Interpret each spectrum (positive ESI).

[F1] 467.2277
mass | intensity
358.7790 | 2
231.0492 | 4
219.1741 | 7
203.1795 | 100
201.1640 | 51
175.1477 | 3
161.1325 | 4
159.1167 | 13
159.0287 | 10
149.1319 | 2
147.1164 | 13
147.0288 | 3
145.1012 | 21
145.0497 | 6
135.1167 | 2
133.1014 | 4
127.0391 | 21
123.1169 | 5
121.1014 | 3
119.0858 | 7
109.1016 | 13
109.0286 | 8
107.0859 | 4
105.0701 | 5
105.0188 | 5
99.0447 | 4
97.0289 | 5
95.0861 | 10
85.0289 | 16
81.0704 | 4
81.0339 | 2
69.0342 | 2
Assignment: The ion is C24H35O9+. A better scan would help confirm this. Elutes at 5.4 min.
Assigned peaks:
- 81.0704 C6H9+
- 85.0289 C4H5O2+
- 95.0861 C7H11+
- 97.0289 C5H5O2+
- 105.0188 C3H5O4+
- 105.0701 C8H9+
- 109.0286 C6H5O2+
- 109.1016 C8H13+
- 119.0858 C9H11+
- 123.1169 C9H15+
- 127.0391 C6H7O3+
- 145.0497 C6H9O4+
- 145.1012 C11H13+
- 159.0287 C6H7O5+
- 159.1167 C12H15+
- 201.1640 C15H21+
- 203.1795 C15H23+
- 219.1741 C15H23O+

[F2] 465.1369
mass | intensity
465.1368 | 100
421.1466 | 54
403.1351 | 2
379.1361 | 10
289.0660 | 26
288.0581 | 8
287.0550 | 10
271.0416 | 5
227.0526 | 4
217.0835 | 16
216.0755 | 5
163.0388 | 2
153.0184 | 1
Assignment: C20H26NaO11+; most likely C20H26O11 as [M+Na]+. No structure assigned. A better scan would help confirm this. Elutes at 5.4 min.
Structure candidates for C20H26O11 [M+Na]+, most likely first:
- CC=Cc1cc(OC)c(OC2OC(COC(=O)CC(=O)O)C(O)C(O)C2O)c(OC)c1 (in silico): 16%
- none of these: 84%
Assigned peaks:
- 216.0755 C11H13NaO3+•
- 217.0835 C11H14NaO3+
- 227.0526 C8H12NaO6+
- 287.0550 C13H12NaO6+
- 379.1361 C17H24NaO8+ (loss of C3H2O3)
- 421.1466 C19H26NaO9+ (loss of CO2)
- 465.1368 C20H26NaO11+ precursor

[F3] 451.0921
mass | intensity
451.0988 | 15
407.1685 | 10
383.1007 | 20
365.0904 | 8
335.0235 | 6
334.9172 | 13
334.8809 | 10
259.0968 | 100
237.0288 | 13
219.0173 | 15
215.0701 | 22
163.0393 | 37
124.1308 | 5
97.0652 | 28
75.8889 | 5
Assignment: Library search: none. Formula candidates: C18H19N4O8S+ (75% of fragment height). By mass alone: 97.0652 C6H9O+. Elutes at 5.5 min.

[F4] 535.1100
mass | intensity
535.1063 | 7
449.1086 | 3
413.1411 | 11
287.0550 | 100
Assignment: Tentatively UNII-Y21Y84KXUM, O=C(O)CC(=O)OCC1OC(Oc2c(-c3ccc(O)cc3)oc3cc(O)cc(O)c3c2=O)C(O)C(O)C1O or a related isomer (C24H22O14, [M+H]+). A better scan would help confirm this. Elutes at 5.7 min.
Structure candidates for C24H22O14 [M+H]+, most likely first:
- UNII-Y21Y84KXUM, O=C(O)CC(=O)OCC1OC(Oc2c(-c3ccc(O)cc3)oc3cc(O)cc(O)c3c2=O)C(O)C(O)C1O: 59%
- none of these: 41%
Assigned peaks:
- 287.0550 C15H11O6+
- 535.1063 C24H23O14+ precursor

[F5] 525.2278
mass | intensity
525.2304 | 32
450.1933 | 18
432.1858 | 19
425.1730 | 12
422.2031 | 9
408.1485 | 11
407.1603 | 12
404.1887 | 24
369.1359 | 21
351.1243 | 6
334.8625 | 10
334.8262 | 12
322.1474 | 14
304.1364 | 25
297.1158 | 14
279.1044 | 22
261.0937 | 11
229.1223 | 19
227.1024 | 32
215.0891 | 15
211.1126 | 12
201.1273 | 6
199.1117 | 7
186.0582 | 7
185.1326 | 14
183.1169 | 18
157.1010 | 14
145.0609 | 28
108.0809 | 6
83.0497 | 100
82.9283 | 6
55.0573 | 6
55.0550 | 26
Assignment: Ion formula probably C24H38NaO11+. A better scan would help confirm this. Elutes at 5.7 min.

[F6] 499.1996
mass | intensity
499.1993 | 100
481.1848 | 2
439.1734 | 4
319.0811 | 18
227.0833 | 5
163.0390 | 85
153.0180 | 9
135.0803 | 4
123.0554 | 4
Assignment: C23H32NO11+; most likely C23H28O11 as [M+NH4]+. No structure assigned. What was isolated is the M+1 isotope of that ion. Elutes at 5.7 min.

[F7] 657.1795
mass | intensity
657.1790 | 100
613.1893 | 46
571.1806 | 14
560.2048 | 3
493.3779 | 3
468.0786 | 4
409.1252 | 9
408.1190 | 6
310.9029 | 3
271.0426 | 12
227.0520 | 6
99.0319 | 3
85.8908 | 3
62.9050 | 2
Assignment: C30H34NaO15+; most likely C30H34O15 as [M+Na]+. No structure assigned. Elutes at 5.8 min.
Assigned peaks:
- 271.0426 C9H12NaO8+
- 408.1190 C21H21NaO7+•
- 571.1806 C27H32NaO12+ (loss of C3H2O3)
- 613.1893 C29H34NaO13+ (loss of CO2)
- 657.1790 C30H34NaO15+ precursor

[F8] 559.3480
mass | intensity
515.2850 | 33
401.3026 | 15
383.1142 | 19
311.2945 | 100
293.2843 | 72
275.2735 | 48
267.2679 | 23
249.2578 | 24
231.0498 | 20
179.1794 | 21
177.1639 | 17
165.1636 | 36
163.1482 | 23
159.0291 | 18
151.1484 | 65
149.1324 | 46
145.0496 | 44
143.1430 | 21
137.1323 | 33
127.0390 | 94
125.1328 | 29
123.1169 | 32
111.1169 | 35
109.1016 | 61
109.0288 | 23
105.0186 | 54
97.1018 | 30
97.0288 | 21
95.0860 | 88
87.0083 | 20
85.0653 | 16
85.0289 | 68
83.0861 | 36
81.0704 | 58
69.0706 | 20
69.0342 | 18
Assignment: Ion formula probably C29H51O10+. Elutes at 5.8 min.
Assigned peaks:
- 69.0342 C4H5O+
- 69.0706 C5H9+
- 81.0704 C6H9+
- 83.0861 C6H11+
- 85.0289 C4H5O2+
- 85.0653 C5H9O+
- 87.0083 C3H3O3+
- 95.0860 C7H11+
- 97.0288 C5H5O2+
- 97.1018 C7H13+
- 105.0186 C3H5O4+
- 109.0288 C6H5O2+
- 109.1016 C8H13+
- 111.1169 C8H15+
- 123.1169 C9H15+
- 125.1328 C9H17+
- 127.0390 C6H7O3+
- 137.1323 C10H17+
- 143.1430 C9H19O+
- 145.0496 C6H9O4+
- 149.1324 C11H17+
- 151.1484 C11H19+
- 159.0291 C6H7O5+
- 163.1482 C12H19+
- 165.1636 C12H21+
- 177.1639 C13H21+
- 179.1794 C13H23+
- 231.0498 C9H11O7+
- 249.2578 C18H33+
- 275.2735 C20H35+
- 293.2843 C20H37O+
- 311.2945 C20H39O2+
- 515.2850 C26H43O10+ (loss of C3H8)

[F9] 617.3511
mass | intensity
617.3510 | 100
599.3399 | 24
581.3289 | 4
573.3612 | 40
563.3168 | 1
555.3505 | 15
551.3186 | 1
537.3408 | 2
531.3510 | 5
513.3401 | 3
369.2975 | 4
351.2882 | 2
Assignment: C29H54NaO12+; most likely C29H54O12 as [M+Na]+. No structure assigned. Elutes at 5.8 min.
Assigned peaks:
- 351.2882 C20H40NaO3+
- 369.2975 C20H42NaO4+
- 513.3401 C26H50NaO8+
- 531.3510 C26H52NaO9+ (loss of C3H2O3)
- 537.3408 C28H50NaO8+ (loss of CH4O4)
- 555.3505 C28H52NaO9+ (loss of CH2O3)
- 573.3612 C28H54NaO10+ (loss of CO2)
- 599.3399 C29H52NaO11+ (loss of H2O)
- 617.3510 C29H54NaO12+ precursor

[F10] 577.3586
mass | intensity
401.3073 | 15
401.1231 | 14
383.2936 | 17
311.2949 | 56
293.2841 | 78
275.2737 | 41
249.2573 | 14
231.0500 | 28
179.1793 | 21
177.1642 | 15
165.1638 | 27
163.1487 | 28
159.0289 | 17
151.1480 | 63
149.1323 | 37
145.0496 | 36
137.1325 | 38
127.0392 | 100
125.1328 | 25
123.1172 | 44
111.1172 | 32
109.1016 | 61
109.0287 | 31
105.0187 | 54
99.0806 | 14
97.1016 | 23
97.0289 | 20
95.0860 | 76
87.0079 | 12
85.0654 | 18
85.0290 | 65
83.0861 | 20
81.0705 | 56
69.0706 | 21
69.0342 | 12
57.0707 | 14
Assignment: Ion formula probably C29H53O11+. Another ion of the same compound would help confirm this. Elutes at 5.9 min.
Assigned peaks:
- 57.0707 C4H9+
- 69.0342 C4H5O+
- 69.0706 C5H9+
- 81.0705 C6H9+
- 83.0861 C6H11+
- 85.0290 C4H5O2+
- 85.0654 C5H9O+
- 87.0079 C3H3O3+
- 95.0860 C7H11+
- 97.0289 C5H5O2+
- 97.1016 C7H13+
- 99.0806 C6H11O+
- 105.0187 C3H5O4+
- 109.0287 C6H5O2+
- 109.1016 C8H13+
- 111.1172 C8H15+
- 123.1172 C9H15+
- 125.1328 C9H17+
- 127.0392 C6H7O3+
- 137.1325 C10H17+
- 145.0496 C6H9O4+
- 149.1323 C11H17+
- 151.1480 C11H19+
- 159.0289 C6H7O5+
- 163.1487 C12H19+
- 165.1638 C12H21+
- 177.1642 C13H21+
- 179.1793 C13H23+
- 231.0500 C9H11O7+
- 275.2737 C20H35+
- 293.2841 C20H37O+
- 311.2949 C20H39O2+
- 401.3073 C26H41O3+

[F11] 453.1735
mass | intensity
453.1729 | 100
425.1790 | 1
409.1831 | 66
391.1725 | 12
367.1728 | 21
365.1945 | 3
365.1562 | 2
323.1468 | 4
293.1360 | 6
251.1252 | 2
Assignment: Ion formula probably C20H30NaO10+. A better scan would help confirm this. Elutes at 5.9 min.
Structure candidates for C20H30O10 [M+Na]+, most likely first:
- C=CC1C(OC2OC(CO)C(O)C(O)C2O)OC=C2C(=O)OC(OCCCC)CC21: 14%
- C=CC1C(OC2OC(CO)C(O)C(O)C2O)OC=C(C(=O)OCCCC)C1CC=O: 6%
- none of these: 80%
Assigned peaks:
- 293.1360 C14H22NaO5+
- 323.1468 C15H24NaO6+
- 367.1728 C17H28NaO7+ (loss of C3H2O3)
- 391.1725 C19H28NaO7+ (loss of CH2O3)
- 409.1831 C19H30NaO8+ (loss of CO2)
- 453.1729 C20H30NaO10+ precursor

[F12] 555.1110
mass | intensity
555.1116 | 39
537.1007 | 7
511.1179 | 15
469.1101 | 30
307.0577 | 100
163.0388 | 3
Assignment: [M+Na]+ of C25H24O13; probably Biochanin A 7-(6-malonylglucoside), COc1ccc(-c2coc3cc(OC4OC(COC(=O)CC(=O)O)C(O)C(O)C4O)cc(O)c3c2=O)cc1 or a near isomer. Elutes at 5.9 min.
Structure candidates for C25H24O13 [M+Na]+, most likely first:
- Biochanin A 7-(6-malonylglucoside), COc1ccc(-c2coc3cc(OC4OC(COC(=O)CC(=O)O)C(O)C(O)C4O)cc(O)c3c2=O)cc1: 9%
- COc1ccc(-c2cc(=O)c3c(O)cc(OC4OC(COC(=O)CC(=O)O)C(O)C(O)C4O)cc3o2)cc1: 7%
- none of these: 84%
Assigned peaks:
- 307.0577 C16H12NaO5+
- 469.1101 C22H22NaO10+ (loss of C3H2O3)
- 537.1007 C25H22NaO12+ (loss of H2O)
- 555.1116 C25H24NaO13+ precursor

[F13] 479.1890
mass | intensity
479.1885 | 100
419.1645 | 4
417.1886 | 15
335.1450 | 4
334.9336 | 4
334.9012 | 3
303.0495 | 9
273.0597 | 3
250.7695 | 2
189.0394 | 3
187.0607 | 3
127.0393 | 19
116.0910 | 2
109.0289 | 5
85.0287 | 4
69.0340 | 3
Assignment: Ion formula probably C22H32NaO10+. Elutes at 5.9 min.
Assigned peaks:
- 69.0340 C4H5O+
- 85.0287 C4H5O2+
- 109.0289 C6H5O2+
- 127.0393 C6H7O3+
- 187.0607 C8H11O5+
- 189.0394 C7H9O6+
- 273.0597 C9H14NaO8+
- 303.0495 C13H12NaO7+
- 417.1886 C21H30NaO7+ (loss of CH2O3)
- 479.1885 C22H32NaO10+ precursor

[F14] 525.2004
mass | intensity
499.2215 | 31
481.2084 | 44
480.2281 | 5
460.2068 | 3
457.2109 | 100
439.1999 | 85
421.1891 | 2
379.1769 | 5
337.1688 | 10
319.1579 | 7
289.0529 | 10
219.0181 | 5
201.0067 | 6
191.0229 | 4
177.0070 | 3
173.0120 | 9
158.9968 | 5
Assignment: Ion formula probably C29H30N2NaO6+. Another ion of the same compound would help confirm this. Elutes at 5.9 min.
Assigned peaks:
- 337.1688 C22H22N2Na+
- 439.1999 C26H28N2NaO3+ (loss of C3H2O3)

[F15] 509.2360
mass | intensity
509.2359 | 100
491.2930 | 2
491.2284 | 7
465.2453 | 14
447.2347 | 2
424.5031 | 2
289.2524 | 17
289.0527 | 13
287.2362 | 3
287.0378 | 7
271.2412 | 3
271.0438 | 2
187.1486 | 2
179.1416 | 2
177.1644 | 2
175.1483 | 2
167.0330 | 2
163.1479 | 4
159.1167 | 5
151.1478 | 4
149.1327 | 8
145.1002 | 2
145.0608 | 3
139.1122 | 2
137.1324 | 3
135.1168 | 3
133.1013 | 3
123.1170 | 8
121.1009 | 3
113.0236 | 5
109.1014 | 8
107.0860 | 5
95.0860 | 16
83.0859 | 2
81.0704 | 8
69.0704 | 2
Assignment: Ion formula probably C24H38NaO10+. Elutes at 6.0 min.
Assigned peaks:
- 69.0704 C5H9+
- 81.0704 C6H9+
- 83.0859 C6H11+
- 95.0860 C7H11+
- 107.0860 C8H11+
- 109.1014 C8H13+
- 113.0236 C5H5O3+
- 121.1009 C9H13+
- 123.1170 C9H15+
- 133.1013 C10H13+
- 135.1168 C10H15+
- 137.1324 C10H17+
- 139.1122 C9H15O+
- 149.1327 C11H17+
- 151.1478 C11H19+
- 159.1167 C12H15+
- 163.1479 C12H19+
- 167.0330 C6H8NaO4+
- 175.1483 C13H19+
- 177.1644 C13H21+
- 179.1416 C10H20NaO+
- 187.1486 C14H19+
- 271.0438 C9H12NaO8+
- 287.0378 C9H12NaO9+
- 287.2362 C18H32NaO+
- 289.0527 C9H14NaO9+
- 491.2284 C24H36NaO9+ (loss of H2O)
- 509.2359 C24H38NaO10+ precursor

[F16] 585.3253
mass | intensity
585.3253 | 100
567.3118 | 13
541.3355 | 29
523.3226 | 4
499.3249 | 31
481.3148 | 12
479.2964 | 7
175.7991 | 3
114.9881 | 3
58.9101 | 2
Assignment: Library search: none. Formula candidates: C25H49N2O13+ (82% of fragment height). Losses from the precursor: C3H2O3 to 499.3249. Elutes at 6.0 min.

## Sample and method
Sample origin: Chrysanthemum
Mass spectrometer: Orbitrap Fusion
Setting: botanical garden, adult live plants
Material: leaf
Project: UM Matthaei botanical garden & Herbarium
Tags: Plant peptides
Repository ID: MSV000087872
